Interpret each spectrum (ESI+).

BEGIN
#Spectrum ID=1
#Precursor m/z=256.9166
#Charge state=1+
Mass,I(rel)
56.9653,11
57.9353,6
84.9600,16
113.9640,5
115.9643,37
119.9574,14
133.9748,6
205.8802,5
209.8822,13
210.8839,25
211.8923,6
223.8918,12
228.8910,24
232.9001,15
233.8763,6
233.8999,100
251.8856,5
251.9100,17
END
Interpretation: Likely inorganic or metal-containing ion. Confidence 0.80. RT 712 s.

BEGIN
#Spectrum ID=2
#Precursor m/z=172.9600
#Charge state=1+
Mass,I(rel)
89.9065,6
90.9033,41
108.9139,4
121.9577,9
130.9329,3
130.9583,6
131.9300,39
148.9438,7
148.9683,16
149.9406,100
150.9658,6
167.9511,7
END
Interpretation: Likely inorganic or metal-containing ion. Confidence 0.80. RT 713 s.

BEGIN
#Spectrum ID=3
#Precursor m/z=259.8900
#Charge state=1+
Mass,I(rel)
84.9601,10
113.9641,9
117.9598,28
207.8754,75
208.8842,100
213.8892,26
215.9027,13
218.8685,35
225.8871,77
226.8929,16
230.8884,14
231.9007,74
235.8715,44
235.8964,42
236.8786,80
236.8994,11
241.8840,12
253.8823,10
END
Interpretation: Likely inorganic or metal-containing ion. Confidence 0.80. RT 712 s.

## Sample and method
Sample origin: Mus musculus
MS platform: Q Exactive
Study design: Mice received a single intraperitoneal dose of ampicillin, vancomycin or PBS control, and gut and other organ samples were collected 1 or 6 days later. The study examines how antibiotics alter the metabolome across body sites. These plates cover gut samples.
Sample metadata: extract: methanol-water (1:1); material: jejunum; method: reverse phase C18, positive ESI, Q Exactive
Project: ABX 3D Mouse Plates 1-16
Repository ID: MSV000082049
